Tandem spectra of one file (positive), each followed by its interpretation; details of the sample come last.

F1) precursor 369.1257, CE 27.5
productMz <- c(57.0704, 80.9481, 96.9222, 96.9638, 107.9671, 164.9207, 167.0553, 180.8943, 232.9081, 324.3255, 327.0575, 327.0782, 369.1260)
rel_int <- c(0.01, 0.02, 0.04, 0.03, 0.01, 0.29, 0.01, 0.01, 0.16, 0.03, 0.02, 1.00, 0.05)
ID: Ion C21H22O4P+, likely [M+H]+ of C21H21O4P; structure open. The spectrum may be mixed. It comes off at 12.6 min.

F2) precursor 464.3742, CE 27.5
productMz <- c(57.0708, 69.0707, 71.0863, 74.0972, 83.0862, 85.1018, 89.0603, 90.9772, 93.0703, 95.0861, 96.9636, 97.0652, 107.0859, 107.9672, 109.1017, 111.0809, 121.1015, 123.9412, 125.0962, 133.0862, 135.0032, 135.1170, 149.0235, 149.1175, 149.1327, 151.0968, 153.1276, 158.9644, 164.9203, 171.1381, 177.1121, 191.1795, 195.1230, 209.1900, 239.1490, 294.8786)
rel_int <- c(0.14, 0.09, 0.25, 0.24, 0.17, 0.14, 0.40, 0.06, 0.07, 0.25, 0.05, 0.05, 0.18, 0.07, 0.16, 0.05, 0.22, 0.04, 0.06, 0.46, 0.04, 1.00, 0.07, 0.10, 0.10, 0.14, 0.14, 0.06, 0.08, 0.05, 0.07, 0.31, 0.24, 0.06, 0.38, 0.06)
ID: Low-mass fragments fit 149.1327 C11H17+, 149.1175 C7H17O3+, 133.0862 C6H13O3+, 125.0962 C8H13O+, 109.1017 C8H13+, 107.0859 C8H11+, 97.0652 C6H9O+, 95.0861 C7H11+, 93.0703 C7H9+, 89.0603 C4H9O2+, 85.1018 C6H13+, 83.0862 C6H11+, 74.0972 C4H12N+, 71.0863 C5H11+, 69.0707 C5H9+. The spectrum may be mixed. It comes off at 5.7 min.

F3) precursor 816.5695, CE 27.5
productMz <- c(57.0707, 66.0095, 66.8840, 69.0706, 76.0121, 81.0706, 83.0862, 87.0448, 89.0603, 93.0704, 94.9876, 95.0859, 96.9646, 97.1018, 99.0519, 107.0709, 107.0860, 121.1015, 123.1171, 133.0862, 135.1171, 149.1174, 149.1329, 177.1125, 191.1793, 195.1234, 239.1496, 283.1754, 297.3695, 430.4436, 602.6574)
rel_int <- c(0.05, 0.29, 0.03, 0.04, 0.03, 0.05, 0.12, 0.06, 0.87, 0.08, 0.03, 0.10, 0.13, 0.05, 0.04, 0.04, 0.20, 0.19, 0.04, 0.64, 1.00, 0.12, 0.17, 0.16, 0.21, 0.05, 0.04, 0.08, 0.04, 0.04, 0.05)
ann <- c("C4H9+", "C4H2O+•", NA, "C5H9+", NA, "C6H9+", "C6H11+", "C4H7O2+", "C4H9O2+", "C7H9+", NA, "C7H11+", NA, "C7H13+", NA, "C4H11O3+", "C8H11+", NA, NA, "C6H13O3+", NA, "C7H17O3+", "C11H17+", "C8H17O4+", "C14H23+", "C8H19O5+", "C10H23O6+", "C12H27O7+", NA, "C30H56N+", NA)
ID: Tentative composition C40H82NO15+. This spectrum alone may not be enough to confirm it. It comes off at 3.8 min.
Candidates for C40H78O15 [M+NH4]+, with the chance of each: 31% CCCCCCCC(=O)OCCOCCOCCOCCOCCOCCOCCOCCOCCOCCOCCOCCOC(=O)CCCCCCC; 8% CCCCCCCCCC(=O)OCCOCCOCCOCCOCCOCCOCCOCCOCCOCCOCCOCCOC(=O)CCCCC; 8% CCCCC(CC)C(=O)OCCOCCOCCOCCOCCOCCOCCOCCOCCOCCOCCOCCOC(=O)C(CC)CCCC; 6% CCCCCCCC(=O)OCCOCCOCCOCCOCCOCCOCCOCCOCCOCCOCCOCCOC(=O)C(CC)CCCC; 47% not listed

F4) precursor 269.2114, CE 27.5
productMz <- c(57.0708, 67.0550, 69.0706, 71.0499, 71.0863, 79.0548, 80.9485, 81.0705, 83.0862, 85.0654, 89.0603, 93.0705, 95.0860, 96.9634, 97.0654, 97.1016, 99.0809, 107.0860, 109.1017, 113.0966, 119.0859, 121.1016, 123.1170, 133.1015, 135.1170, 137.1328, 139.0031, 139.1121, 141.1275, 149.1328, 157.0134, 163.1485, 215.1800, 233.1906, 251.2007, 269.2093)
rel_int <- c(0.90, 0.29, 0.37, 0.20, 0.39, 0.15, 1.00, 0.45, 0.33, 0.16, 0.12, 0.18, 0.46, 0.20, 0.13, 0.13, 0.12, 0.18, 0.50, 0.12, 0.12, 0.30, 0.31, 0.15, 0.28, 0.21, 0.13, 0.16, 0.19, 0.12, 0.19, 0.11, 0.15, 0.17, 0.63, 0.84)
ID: Precursor loses H2O to 251.2007, 2 H2O to 233.1906, 3 H2O to 215.1800. Low-mass fragments fit 163.1485 C12H19+, 149.1328 C11H17+, 139.1121 C9H15O+, 137.1328 C10H17+, 113.0966 C7H13O+, 109.1017 C8H13+, 107.0860 C8H11+, 99.0809 C6H11O+, 97.1016 C7H13+, 97.0654 C6H9O+, 95.0860 C7H11+, 93.0705 C7H9+, 89.0603 C4H9O2+, 85.0654 C5H9O+, 83.0862 C6H11+, 81.0705 C6H9+, 79.0548 C6H7+, 71.0863 C5H11+, 71.0499 C4H7O+, 69.0706 C5H9+, 67.0550 C5H7+. It comes off at 2.2 min.

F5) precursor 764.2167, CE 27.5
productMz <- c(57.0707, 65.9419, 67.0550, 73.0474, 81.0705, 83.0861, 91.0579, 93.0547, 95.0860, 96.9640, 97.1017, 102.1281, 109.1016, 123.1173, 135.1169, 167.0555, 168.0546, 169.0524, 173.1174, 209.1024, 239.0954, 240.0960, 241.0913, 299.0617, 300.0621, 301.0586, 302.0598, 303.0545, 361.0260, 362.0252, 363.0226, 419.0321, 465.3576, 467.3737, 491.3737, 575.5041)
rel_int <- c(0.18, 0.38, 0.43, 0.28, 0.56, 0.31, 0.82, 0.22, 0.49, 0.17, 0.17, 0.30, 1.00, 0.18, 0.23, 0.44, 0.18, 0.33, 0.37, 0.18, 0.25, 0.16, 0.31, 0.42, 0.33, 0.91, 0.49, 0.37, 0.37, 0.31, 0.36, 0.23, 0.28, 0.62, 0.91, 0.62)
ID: Low-mass fragments fit 109.1016 C8H13+, 102.1281 C6H16N+, 97.1017 C7H13+, 95.0860 C7H11+, 93.0547 C3H9O3+, 83.0861 C6H11+, 81.0705 C6H9+, 67.0550 C5H7+. The spectrum may be mixed. It comes off at 13.0 min.

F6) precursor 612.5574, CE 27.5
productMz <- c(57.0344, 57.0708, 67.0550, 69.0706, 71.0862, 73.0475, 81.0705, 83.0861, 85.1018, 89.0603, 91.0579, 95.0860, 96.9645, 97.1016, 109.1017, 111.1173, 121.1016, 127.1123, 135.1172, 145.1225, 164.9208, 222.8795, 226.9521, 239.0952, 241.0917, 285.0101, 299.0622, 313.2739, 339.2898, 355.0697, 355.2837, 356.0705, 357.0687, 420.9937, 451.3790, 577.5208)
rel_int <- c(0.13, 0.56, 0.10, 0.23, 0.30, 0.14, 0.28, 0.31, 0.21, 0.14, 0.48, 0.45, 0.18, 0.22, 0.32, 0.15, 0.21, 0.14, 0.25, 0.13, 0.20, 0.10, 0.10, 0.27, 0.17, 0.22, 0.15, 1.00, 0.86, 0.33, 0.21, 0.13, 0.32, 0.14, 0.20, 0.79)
ann <- c("C3H5O+", "C4H9+", "C5H7+", "C5H9+", "C5H11+", NA, "C6H9+", "C6H11+", "C6H13+", NA, NA, "C7H11+", NA, "C7H13+", "C8H13+", "C8H15+", NA, "C8H15O+", NA, "C8H17O2+", NA, NA, NA, NA, NA, NA, NA, "C19H37O3+", "C21H39O3+", NA, NA, NA, NA, NA, NA, "C37H69O4+ (H2O + NH3 lost)")
ID: Tentative composition C37H74NO5+. Likely class: Glycerolipids. It comes off at 11.6 min.

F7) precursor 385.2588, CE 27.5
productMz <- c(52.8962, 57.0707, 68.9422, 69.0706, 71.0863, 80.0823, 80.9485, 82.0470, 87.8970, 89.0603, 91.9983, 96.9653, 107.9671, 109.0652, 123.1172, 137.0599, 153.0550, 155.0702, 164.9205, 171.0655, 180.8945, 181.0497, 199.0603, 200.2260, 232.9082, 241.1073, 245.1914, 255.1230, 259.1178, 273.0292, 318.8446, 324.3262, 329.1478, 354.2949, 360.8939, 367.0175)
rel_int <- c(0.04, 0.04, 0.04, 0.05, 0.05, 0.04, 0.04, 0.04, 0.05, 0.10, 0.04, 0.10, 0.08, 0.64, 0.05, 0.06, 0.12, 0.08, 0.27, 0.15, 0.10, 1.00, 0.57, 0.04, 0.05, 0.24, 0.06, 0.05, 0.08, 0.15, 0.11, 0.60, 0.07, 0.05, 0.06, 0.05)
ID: Low-mass fragments fit 153.0550 C8H9O3+, 109.0652 C7H9O+, 89.0603 C4H9O2+. The spectrum may be mixed. It comes off at 3.0 min.

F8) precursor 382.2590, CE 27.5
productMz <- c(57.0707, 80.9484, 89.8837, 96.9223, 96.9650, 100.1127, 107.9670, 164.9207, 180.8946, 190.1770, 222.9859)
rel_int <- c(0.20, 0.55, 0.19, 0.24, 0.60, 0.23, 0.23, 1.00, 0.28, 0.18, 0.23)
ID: Low-mass fragments fit 100.1127 C6H14N+, 57.0707 C4H9+. It comes off at 1.6 min.

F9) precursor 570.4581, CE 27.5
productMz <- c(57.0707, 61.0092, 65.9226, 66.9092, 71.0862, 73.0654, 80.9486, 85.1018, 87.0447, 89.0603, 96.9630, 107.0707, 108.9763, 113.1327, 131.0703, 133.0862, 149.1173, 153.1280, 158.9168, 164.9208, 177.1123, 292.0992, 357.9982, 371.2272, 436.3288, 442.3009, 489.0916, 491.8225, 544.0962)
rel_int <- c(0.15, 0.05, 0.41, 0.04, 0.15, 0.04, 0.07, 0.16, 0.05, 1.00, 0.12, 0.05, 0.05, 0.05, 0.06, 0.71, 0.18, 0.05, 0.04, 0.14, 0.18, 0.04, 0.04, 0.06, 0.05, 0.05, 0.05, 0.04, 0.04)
ann <- c("C4H9+", NA, NA, NA, "C5H11+", "C4H9O+", NA, "C6H13+", "C4H7O2+", "C4H9O2+", NA, "C4H11O3+", "CHO6+", "C8H17+", "C6H11O3+", "C6H13O3+", "C7H17O3+", "C10H17O+", NA, NA, "C8H17O4+", NA, NA, NA, NA, NA, NA, NA, NA)
ID: Ion C29H64NO9+, likely [M+NH4]+ of C29H60O9; structure open. Likely class: Organooxygen compounds. It comes off at 2.0 min.
Candidates for C29H60O9 [M+NH4]+, with the chance of each: 12% CCCCCCCCCCCCCOCCOCCOCCOCCOCCOCCOCCOCCO; 10% CCCCCCCCCCCC(C)OCCOCCOCCOCCOCCOCCOCCOCCO; 5% CCCCCCCCCCOCCOCCOCCOCCOCCOCCOCCOCCOC(C)C; 3% CC(C)CCCCCCCCCCOCCOCCOCCOCCOCCOCCOCCOCCO; 70% not listed

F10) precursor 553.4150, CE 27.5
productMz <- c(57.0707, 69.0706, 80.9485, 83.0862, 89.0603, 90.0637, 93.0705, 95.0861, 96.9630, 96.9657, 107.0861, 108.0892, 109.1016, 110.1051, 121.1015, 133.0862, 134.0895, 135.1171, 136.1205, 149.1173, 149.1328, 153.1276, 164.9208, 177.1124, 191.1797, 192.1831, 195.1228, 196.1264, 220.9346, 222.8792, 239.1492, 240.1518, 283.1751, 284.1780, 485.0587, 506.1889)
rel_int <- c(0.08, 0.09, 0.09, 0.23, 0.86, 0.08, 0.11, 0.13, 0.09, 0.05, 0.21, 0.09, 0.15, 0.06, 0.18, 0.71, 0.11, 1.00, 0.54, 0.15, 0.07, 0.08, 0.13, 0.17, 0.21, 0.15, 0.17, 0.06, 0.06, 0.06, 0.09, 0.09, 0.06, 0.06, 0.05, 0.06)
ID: Low-mass fragments fit 149.1328 C11H17+, 149.1173 C7H17O3+, 133.0862 C6H13O3+, 109.1016 C8H13+, 107.0861 C8H11+, 95.0861 C7H11+, 93.0705 C7H9+, 89.0603 C4H9O2+, 83.0862 C6H11+, 69.0706 C5H9+, 57.0707 C4H9+. It comes off at 4.1 min.

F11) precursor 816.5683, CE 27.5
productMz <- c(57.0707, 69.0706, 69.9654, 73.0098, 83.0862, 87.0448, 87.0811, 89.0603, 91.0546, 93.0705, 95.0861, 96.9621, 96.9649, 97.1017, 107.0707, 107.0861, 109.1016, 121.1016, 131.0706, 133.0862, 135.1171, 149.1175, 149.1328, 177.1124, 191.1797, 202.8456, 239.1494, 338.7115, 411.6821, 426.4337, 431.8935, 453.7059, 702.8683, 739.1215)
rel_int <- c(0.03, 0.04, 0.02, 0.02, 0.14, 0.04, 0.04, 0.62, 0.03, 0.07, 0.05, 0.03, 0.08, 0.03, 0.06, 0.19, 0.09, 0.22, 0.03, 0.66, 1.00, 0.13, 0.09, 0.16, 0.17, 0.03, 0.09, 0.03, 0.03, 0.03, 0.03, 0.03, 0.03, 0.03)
ann <- c(NA, NA, NA, NA, "C6H11+", NA, NA, "C4H9O2+", NA, "C7H9+", "C7H11+", NA, NA, NA, "C4H11O3+", "C8H11+", "C8H13+", NA, NA, "C6H13O3+", NA, "C7H17O3+", "C11H17+", "C8H17O4+", "C14H23+", NA, "C10H23O6+", NA, NA, NA, NA, NA, NA, NA)
ID: Tentative composition C40H82NO15+. This spectrum alone may not be enough to confirm it. It comes off at 3.3 min.
Candidates for C40H78O15 [M+NH4]+, with the chance of each: 31% CCCCCCCC(=O)OCCOCCOCCOCCOCCOCCOCCOCCOCCOCCOCCOCCOC(=O)CCCCCCC; 8% CCCCCCCCCC(=O)OCCOCCOCCOCCOCCOCCOCCOCCOCCOCCOCCOCCOC(=O)CCCCC; 8% CCCCC(CC)C(=O)OCCOCCOCCOCCOCCOCCOCCOCCOCCOCCOCCOCCOC(=O)C(CC)CCCC; 6% CCCCCCCC(=O)OCCOCCOCCOCCOCCOCCOCCOCCOCCOCCOCCOCCOC(=O)C(CC)CCCC; 47% not listed

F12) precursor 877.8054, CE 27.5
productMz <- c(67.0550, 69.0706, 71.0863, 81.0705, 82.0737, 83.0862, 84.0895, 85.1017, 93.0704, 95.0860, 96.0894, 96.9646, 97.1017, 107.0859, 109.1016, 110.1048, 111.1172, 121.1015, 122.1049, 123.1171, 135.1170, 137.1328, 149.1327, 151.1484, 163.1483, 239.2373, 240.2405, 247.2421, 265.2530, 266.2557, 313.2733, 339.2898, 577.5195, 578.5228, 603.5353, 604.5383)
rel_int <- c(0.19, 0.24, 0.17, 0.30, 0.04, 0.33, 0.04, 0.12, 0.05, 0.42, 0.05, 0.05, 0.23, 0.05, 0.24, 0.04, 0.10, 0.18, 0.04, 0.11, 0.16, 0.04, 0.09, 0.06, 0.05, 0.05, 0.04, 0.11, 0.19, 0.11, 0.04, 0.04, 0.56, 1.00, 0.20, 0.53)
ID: The ion is C55H106NO6+. Likely class: Glycerolipids. The selected precursor is its M+1 isotope peak. It comes off at 8.1 min.

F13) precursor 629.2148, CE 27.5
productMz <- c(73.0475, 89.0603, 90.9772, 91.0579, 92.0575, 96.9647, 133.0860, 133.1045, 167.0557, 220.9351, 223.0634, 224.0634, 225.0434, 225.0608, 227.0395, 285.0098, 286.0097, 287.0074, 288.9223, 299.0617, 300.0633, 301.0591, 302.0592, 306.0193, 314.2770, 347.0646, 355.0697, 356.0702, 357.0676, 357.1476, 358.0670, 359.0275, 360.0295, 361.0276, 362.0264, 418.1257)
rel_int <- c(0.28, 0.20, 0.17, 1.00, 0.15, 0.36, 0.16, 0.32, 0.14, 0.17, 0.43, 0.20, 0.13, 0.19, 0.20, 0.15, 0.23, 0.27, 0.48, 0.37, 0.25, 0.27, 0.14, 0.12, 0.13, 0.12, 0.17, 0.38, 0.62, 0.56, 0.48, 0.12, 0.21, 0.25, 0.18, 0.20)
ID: Low-mass fragments fit 89.0603 C4H9O2+. It comes off at 8.2 min.

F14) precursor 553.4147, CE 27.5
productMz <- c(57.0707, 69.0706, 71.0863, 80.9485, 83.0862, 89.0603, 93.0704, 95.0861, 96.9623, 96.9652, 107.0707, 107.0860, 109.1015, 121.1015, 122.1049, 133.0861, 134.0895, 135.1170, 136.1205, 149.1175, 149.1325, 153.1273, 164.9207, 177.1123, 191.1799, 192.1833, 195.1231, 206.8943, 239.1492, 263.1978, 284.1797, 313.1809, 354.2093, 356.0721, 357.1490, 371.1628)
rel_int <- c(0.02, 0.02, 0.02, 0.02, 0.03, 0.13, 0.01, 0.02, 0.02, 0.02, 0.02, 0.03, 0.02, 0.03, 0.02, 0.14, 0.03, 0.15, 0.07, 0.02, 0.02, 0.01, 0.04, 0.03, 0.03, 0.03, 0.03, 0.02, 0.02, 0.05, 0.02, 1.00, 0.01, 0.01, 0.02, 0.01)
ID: Low-mass fragments fit 133.0861 C6H13O3+, 89.0603 C4H9O2+. The spectrum may be mixed. It comes off at 8.5 min.

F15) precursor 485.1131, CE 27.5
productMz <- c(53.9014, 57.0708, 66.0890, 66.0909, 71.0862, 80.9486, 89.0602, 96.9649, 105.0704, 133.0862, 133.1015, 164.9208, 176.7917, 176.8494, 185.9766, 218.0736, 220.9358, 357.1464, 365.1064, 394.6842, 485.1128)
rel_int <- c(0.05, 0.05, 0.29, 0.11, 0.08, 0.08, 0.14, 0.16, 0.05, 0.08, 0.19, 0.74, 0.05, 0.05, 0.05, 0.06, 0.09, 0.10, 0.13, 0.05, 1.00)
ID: Tentative composition C23H21F3N2NaO3S+. Another ion of the same compound would help confirm this. It comes off at 3.2 min.

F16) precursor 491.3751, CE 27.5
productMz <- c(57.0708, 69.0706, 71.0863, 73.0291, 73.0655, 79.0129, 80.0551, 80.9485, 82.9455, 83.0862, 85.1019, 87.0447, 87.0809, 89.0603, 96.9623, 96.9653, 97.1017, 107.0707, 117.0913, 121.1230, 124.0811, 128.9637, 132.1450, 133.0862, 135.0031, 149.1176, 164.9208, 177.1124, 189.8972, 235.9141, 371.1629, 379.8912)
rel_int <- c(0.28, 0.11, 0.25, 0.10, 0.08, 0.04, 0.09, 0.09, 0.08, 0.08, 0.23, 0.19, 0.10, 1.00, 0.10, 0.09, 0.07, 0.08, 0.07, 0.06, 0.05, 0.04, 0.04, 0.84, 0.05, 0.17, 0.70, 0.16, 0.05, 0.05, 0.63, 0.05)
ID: Low-mass fragments fit 149.1176 C7H17O3+, 133.0862 C6H13O3+, 117.0913 C6H13O2+, 107.0707 C4H11O3+, 97.1017 C7H13+, 89.0603 C4H9O2+, 87.0809 C5H11O+, 87.0447 C4H7O2+, 85.1019 C6H13+, 83.0862 C6H11+, 73.0655 C4H9O+, 73.0291 C3H5O2+, 71.0863 C5H11+, 69.0706 C5H9+. It comes off at 4.4 min.

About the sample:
Organism or sample type: Homo sapiens
MS platform: Thermo Q Exactive Orbitrap
Clinical group: healthy
Extract: hexane phase (neutral lipids)
Material: adipose tissue
This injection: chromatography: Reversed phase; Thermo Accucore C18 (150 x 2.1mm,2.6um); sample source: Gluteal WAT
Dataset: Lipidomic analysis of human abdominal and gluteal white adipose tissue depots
